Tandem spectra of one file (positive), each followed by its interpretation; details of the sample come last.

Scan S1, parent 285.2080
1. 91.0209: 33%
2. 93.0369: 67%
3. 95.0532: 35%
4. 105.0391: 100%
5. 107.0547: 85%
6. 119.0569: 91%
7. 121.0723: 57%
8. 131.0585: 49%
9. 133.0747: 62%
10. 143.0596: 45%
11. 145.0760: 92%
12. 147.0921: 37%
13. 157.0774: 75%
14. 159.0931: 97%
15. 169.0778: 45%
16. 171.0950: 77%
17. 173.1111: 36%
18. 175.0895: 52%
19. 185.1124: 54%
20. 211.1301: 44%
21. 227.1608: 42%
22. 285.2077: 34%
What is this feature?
Fragments with one fitting formula: 145.0760 C9H9N2+. RT 7.6 min.

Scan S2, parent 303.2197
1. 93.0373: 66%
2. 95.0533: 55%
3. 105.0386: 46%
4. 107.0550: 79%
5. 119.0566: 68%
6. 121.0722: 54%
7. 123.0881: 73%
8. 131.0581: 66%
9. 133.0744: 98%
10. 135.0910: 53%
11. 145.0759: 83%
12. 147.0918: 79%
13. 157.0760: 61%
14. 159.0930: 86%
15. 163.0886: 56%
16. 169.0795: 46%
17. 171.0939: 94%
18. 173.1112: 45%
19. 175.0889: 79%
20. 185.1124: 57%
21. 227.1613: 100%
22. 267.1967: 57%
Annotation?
Fragments with one fitting formula: 157.0760 C10H9N2+, 145.0759 C9H9N2+. RT 7.7 min.

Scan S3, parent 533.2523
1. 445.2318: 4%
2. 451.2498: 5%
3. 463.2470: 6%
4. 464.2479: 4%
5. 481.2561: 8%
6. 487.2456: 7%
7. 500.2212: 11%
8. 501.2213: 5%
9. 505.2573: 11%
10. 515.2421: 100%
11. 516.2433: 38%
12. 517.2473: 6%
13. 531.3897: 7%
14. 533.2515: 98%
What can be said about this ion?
Precursor loses H2O to 515.2421, CO to 505.2573. RT 7.7 min.

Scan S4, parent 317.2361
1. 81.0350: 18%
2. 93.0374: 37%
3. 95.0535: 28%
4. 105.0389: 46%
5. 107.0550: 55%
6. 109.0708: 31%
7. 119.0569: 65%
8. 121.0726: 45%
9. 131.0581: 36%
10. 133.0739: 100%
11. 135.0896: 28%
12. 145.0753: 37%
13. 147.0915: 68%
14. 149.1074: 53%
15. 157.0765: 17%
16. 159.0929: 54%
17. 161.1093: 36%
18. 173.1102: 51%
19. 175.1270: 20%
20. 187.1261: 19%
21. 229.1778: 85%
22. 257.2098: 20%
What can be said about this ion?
No confident match or formula. RT 7.8 min.

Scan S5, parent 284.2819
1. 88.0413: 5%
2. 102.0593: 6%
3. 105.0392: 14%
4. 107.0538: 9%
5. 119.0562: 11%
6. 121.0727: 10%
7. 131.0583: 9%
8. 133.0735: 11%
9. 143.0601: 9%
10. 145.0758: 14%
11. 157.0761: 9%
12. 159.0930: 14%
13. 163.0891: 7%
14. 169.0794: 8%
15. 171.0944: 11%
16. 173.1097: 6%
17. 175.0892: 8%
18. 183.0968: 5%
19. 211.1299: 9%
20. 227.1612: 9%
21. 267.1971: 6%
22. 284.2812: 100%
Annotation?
No annotation. RT 7.8 min.

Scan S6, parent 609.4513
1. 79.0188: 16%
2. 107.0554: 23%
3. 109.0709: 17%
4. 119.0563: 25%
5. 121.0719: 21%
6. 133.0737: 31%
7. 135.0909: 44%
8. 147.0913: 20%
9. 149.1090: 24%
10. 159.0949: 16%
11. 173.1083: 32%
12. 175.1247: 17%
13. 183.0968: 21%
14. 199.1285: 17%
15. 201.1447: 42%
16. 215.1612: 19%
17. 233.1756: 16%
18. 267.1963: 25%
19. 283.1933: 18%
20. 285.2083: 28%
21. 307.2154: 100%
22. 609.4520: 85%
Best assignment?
Not annotated. RT 8.0 min.

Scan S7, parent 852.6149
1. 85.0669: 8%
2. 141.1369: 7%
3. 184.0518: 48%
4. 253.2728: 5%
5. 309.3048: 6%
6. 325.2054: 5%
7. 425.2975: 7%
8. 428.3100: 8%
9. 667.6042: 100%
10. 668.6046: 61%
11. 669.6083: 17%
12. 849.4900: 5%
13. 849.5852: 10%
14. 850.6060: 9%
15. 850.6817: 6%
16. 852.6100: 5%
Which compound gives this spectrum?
Best ion formula, uncertain: C48H87NO9P+. (p = 0.52). RT 8.0 min.
Peaks: 667.6042: C45H79O3+; 852.6100: C48H87NO9P+ (precursor)

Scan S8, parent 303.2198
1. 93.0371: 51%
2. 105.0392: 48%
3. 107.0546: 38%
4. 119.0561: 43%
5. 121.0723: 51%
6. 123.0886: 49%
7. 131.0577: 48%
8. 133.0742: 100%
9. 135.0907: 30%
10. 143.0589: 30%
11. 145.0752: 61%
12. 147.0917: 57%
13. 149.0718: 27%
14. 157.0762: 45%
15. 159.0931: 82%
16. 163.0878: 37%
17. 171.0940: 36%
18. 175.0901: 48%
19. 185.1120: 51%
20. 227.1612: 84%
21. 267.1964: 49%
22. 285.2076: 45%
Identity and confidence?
Precursor loses H2O to 285.2076. Fragments with one fitting formula: 157.0762 C10H9N2+. RT 8.2 min.

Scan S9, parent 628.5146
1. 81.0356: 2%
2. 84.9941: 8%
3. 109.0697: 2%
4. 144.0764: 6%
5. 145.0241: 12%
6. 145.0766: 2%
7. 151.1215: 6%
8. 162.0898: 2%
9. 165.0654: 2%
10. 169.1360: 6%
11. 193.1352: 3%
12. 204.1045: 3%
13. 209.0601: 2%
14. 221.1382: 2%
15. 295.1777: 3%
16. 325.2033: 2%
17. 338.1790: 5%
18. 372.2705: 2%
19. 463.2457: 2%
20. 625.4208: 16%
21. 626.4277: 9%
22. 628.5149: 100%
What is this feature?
Fragments with one fitting formula: 144.0764 C5H10N3O2+. RT 8.2 min.

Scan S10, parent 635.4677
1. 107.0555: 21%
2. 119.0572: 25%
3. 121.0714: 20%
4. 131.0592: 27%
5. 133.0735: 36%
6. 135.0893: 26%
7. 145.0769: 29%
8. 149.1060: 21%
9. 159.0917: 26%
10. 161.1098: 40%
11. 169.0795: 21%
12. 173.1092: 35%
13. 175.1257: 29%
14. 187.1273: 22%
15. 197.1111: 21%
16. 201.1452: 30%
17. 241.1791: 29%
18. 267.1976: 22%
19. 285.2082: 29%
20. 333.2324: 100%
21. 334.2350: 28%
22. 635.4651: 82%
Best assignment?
Fragments with one fitting formula: 159.0917 C10H11N2+. RT 8.2 min.

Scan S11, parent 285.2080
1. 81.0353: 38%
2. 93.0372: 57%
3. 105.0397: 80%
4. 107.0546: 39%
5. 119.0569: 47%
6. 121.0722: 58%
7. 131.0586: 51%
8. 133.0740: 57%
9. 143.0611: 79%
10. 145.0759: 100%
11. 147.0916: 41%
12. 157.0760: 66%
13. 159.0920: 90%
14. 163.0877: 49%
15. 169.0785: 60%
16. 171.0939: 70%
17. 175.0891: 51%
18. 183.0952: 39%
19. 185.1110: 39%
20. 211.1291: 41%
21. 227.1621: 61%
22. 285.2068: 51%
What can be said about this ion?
Fragments with one fitting formula: 159.0920 C10H11N2+, 157.0760 C10H9N2+, 145.0759 C9H9N2+. RT 8.2 min.

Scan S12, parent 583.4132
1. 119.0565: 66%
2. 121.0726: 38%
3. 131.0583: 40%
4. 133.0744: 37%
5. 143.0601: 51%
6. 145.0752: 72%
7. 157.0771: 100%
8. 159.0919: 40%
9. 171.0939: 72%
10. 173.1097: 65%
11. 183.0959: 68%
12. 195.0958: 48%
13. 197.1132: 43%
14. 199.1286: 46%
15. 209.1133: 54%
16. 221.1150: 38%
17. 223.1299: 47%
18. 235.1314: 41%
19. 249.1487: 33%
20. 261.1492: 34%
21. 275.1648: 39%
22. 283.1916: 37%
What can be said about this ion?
Fragments with one fitting formula: 159.0919 C10H11N2+, 143.0601 C9H7N2+. RT 8.2 min.

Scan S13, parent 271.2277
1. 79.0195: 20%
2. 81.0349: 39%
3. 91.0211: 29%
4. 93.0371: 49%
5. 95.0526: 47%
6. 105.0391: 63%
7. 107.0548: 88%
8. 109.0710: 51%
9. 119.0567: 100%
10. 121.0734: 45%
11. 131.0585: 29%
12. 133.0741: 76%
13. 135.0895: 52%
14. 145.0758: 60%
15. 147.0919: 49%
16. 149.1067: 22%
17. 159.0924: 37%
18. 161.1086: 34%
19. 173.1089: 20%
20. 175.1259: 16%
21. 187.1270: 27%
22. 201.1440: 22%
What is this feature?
Unknown. RT 8.3 min.

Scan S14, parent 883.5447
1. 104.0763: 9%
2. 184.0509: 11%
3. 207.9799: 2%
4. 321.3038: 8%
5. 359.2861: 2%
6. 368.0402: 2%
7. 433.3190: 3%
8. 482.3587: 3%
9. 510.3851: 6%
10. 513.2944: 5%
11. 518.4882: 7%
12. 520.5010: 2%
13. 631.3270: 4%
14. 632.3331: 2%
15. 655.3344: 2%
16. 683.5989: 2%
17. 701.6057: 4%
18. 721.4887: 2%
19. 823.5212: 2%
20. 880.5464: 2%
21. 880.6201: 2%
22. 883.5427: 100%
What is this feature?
Precursor loses C2H4O2 to 823.5212, C6H10O5 to 721.4887. RT 8.6 min.

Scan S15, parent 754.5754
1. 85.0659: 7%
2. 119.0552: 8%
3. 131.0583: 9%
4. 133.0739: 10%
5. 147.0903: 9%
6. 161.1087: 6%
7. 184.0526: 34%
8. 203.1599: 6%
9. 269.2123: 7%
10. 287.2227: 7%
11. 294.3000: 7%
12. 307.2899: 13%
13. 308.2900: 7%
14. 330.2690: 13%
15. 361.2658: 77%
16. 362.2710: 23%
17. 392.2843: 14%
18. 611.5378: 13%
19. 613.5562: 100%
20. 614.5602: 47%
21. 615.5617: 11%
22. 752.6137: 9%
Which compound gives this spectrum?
Best ion formula, uncertain: C43H81NO7P+. (p = 0.52). RT 8.7 min.
Peaks: 287.2227: C16H31O4+; 611.5378: C41H71O3+; 613.5562: C41H73O3+

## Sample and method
Species: Sarcophyton glaucum
Acquired on: maXis
Material: soft coral crude extract
Extract: dichloromethane-methanol (1:1)
Setting: Siaies Tunnel
Latitude and longitude as deposited: 7.31 N, 134.23 E
Strain: S. glaucum clade D
Method: C18 reverse phase, ESI positive, maXis
Data set: Sarcophyton coral samples from Palau
